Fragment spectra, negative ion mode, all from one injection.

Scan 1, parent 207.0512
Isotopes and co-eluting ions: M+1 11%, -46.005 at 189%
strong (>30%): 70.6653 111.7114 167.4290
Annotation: Ion formula C7H11O7-; adduct and structure open. A better scan would help confirm this. Some main peaks are unassigned, so the spectrum may be mixed. Observed at 4.0 min. Collision energy 30.

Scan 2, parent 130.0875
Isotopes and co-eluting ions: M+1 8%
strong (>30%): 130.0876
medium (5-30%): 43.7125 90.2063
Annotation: Ion formula C6H12NO2-; adduct and structure open. A better scan would help confirm this. Observed at 4.0 min. Collision energy 30.

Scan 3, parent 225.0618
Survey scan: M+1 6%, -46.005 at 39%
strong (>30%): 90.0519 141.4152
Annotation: Ion formula C7H13O8-; adduct and structure open. A better scan would help confirm this. Observed at 4.0 min. Collision energy 30.

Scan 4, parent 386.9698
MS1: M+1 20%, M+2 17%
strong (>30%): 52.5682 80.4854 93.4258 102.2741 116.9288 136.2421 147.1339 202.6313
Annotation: Reads as inorganic or metal-containing ion. A better scan would help confirm this. Estimated probability 0.78. Observed at 3.9 min. Collision energy 30.

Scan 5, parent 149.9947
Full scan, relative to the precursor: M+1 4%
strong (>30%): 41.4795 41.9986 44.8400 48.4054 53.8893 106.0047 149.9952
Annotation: Likely formula C5HN3O3 ([M-H]-, ion C5N3O3-). Observed at 4.1 min. Collision energy 30.

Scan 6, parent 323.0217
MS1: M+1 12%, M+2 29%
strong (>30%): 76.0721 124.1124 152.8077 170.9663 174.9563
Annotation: Reads as inorganic or metal-containing ion. Estimated probability 0.65. Observed at 4.0 min. Collision energy 30.

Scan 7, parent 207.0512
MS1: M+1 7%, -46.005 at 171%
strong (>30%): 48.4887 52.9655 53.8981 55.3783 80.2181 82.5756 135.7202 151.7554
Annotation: Ion formula C7H11O7-; adduct and structure open. A better scan would help confirm this. Some main peaks are unassigned, so the spectrum may be mixed. Observed at 4.1 min. Collision energy 30.

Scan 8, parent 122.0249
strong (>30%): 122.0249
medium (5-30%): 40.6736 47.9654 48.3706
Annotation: Tentative composition C6H4NO2-. This ion alone may not settle the call. Observed at 4.0 min. Collision energy 30.

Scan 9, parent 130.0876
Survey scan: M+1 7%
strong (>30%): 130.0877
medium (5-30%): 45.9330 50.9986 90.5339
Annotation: Ion formula C6H12NO2-; adduct and structure open. A better scan would help confirm this. Observed at 4.1 min. Collision energy 30.

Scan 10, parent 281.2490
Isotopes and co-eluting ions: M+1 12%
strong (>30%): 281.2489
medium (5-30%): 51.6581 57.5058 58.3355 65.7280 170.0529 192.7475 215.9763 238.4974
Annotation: Ion formula C18H33O2-; adduct and structure open. A better scan would help confirm this. Some main peaks are unassigned, so the spectrum may be mixed. Observed at 4.0 min. Collision energy 30.

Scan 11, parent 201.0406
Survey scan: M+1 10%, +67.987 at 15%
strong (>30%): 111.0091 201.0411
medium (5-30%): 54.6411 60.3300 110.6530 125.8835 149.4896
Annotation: Ion formula C8H9O6-; adduct and structure open. A better scan would help confirm this. Observed at 4.0 min. Collision energy 30.

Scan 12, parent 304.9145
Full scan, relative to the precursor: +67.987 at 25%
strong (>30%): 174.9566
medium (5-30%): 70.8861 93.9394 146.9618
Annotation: Reads as inorganic or metal-containing ion. Estimated probability 0.65. Observed at 4.1 min. Collision energy 30.

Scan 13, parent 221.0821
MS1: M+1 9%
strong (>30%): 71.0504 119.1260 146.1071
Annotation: Tentative composition C12H13O4-. Observed at 3.9 min. Collision energy 30.

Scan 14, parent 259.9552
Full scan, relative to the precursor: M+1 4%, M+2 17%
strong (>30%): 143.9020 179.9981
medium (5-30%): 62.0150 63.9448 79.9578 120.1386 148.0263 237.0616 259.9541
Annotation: Reads as inorganic or metal-containing ion. Estimated probability 0.80. Observed at 4.0 min. Collision energy 30.

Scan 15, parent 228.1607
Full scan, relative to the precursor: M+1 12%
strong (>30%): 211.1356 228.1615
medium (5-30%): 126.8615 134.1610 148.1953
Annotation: Ion formula C12H22NO3-; adduct and structure open. A better scan would help confirm this. Observed at 3.9 min. Collision energy 30.

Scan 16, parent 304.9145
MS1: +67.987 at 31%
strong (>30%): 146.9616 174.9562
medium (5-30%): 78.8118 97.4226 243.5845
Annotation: Reads as inorganic or metal-containing ion. A better scan would help confirm this. Estimated probability 0.78. Observed at 4.0 min. Collision energy 30.

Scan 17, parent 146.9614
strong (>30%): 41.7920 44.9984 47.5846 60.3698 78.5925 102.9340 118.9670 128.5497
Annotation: Reads as inorganic or metal-containing ion. A better scan would help confirm this. Estimated probability 0.78. The spectrum may be mixed. Observed at 3.9 min. Collision energy 30.

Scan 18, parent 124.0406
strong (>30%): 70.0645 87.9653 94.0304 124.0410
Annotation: Likely formula C6H7NO2 ([M-H]-, ion C6H6NO2-). The spectrum may be mixed. Observed at 4.1 min. Collision energy 30.

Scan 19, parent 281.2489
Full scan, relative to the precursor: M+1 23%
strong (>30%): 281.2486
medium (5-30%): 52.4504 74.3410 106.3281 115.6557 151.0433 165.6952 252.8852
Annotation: Tentative composition C18H33O2-. A better scan would help confirm this. Some main peaks are unassigned, so the spectrum may be mixed. Observed at 4.0 min. Collision energy 30.

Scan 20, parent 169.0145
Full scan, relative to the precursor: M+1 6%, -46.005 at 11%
strong (>30%): 125.0247 [C6H5O3- loss of CO2] 169.0151 [C7H5O5- precursor]
medium (5-30%): 70.7985 72.7628 74.0088
Annotation: Ion formula C7H5O5-; adduct and structure open. A better scan would help confirm this. Estimated probability 0.98. Observed at 4.1 min. Collision energy 30.

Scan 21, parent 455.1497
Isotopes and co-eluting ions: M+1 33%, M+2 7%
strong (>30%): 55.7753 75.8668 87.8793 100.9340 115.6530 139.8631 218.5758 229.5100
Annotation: Tentative composition C23H24ClN4O4-. Some main peaks are unassigned, so the spectrum may be mixed. Observed at 4.0 min. Collision energy 30.

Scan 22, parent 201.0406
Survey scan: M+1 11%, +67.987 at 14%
strong (>30%): 111.0088 [C5H3O3- loss of C3H6O3] 201.0410 [C8H9O6- precursor]
medium (5-30%): 59.0141 [C2H3O2-] 79.0107 96.9847 115.0403 [C5H7O3- loss of C3H2O3]
Annotation: Likely formula C8H10O6 ([M-H]-, ion C8H9O6-). Estimated probability 0.73. Observed at 4.0 min. Collision energy 30.
Ranked candidates for C8H10O6 [M-H]-: CCOC(=O)C(=O)CC(=O)CC(=O)O (in silico), p=10% | CC(=O)OC1C=COC(C(=O)O)C1O, p=9% | [5-(2-hydroxyethyl)-2-oxo-1,3-dioxol-4-yl]methyl acetate, CC(=O)OCc1oc(=O)oc1CCO, p=8% | 2-(1-acetyloxypropan-2-ylidene)propanedioic acid, CC(=O)OCC(C)=C(C(=O)O)C(=O)O, p=5% | not listed, p=68%

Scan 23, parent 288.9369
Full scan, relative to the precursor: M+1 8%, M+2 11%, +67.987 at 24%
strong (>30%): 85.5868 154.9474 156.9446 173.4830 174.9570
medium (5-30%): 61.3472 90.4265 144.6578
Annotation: Reads as inorganic or metal-containing ion. A better scan would help confirm this. Estimated probability 0.78. Observed at 3.9 min. Collision energy 30.

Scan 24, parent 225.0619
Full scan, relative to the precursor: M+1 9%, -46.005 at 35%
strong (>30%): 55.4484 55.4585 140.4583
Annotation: Ion formula C7H13O8-; adduct and structure open. A better scan would help confirm this. Some main peaks are unassigned, so the spectrum may be mixed. Observed at 4.1 min. Collision energy 30.

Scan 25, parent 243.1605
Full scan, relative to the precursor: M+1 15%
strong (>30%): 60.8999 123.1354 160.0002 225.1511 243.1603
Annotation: Tentatively Brassylic acid, O=C(O)CCCCCCCCCCCC(=O)O or a related isomer (C13H24O4, [M-H]-). Observed at 4.0 min. Collision energy 30.

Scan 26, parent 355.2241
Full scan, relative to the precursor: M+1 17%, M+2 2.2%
strong (>30%): 239.1776 [C13H23N2O2-] 355.2238 [C18H31N2O5- precursor]
medium (5-30%): 60.0319 80.1045 241.1563 [C12H21N2O3-] 259.1638 283.1687
Annotation: Likely formula C18H32N2O5 ([M-H]-, ion C18H31N2O5-). A better scan would help confirm this. Estimated probability 0.91. Observed at 4.0 min. Collision energy 30.

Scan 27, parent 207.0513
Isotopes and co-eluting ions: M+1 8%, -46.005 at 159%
strong (>30%): 73.0298 [C3H5O2-] 102.8138 135.1996 161.0462 [C6H9O5- loss of CH2O2]
Annotation: Ion formula C7H11O7-; adduct and structure open. Estimated probability 1.00. Observed at 3.9 min. Collision energy 30.

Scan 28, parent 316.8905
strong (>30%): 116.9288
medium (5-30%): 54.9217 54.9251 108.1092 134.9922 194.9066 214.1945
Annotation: Reads as inorganic or metal-containing ion. A better scan would help confirm this. Estimated probability 0.78. Observed at 4.0 min. Collision energy 30.

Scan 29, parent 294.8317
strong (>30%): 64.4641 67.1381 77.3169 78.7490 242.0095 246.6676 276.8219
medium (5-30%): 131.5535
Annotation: Reads as inorganic or metal-containing ion. A better scan would help confirm this. Estimated probability 0.78. Observed at 4.0 min. Collision energy 30.

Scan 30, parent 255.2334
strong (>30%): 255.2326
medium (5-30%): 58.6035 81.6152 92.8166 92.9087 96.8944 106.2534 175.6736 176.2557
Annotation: Tentative composition C16H31O2-. A better scan would help confirm this. Some main peaks are unassigned, so the spectrum may be mixed. The spectrum may be mixed. Observed at 4.0 min. Collision energy 30.

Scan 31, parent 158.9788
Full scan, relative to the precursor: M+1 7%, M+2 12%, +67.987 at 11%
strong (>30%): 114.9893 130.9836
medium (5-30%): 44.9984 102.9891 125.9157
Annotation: Reads as magnesium adduct ion (MgC3H3O6-). Estimated probability 0.68. Observed at 3.9 min. Collision energy 30.

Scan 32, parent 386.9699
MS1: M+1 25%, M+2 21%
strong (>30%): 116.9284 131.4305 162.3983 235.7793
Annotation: Reads as inorganic or metal-containing ion. A better scan would help confirm this. Estimated probability 0.78. Observed at 4.1 min. Collision energy 30.

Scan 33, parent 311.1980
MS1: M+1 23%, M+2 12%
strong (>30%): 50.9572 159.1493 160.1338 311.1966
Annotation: Tentative composition C16H27N2O4-. A better scan would help confirm this. Observed at 3.9 min. Collision energy 30.

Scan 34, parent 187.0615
strong (>30%): 79.7494 143.0716 [C7H11O3- loss of CO2]
Annotation: Ion formula C8H11O5-; adduct and structure open. A better scan would help confirm this. Estimated probability 0.95. Observed at 4.1 min. Collision energy 30.
Ranked candidates for C8H12O5 [M-H]-: 2-hydroxy-4-oxo-2-(2-oxopropyl)pentanoic acid, CC(=O)CC(O)(CC(C)=O)C(=O)O, p=22% | 3-carboxyoxypropyl 2-methylprop-2-enoate, C=C(C)C(=O)OCCCOC(=O)O, p=7% | 5-hydroxycyclohexane-1,3-dicarboxylic acid, O=C(O)C1CC(O)CC(C(=O)O)C1, p=4% | not listed, p=67%

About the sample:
MS platform: Thermo Orbitrap Exploris 120
Study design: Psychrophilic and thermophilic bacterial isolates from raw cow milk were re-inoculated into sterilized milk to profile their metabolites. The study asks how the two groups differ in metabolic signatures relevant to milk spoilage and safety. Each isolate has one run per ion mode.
Strain: isolate D73
Treatment: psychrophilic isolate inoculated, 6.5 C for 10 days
Group: psychrophile
Method: negative ion mode
Material: sterilized milk culture
Title: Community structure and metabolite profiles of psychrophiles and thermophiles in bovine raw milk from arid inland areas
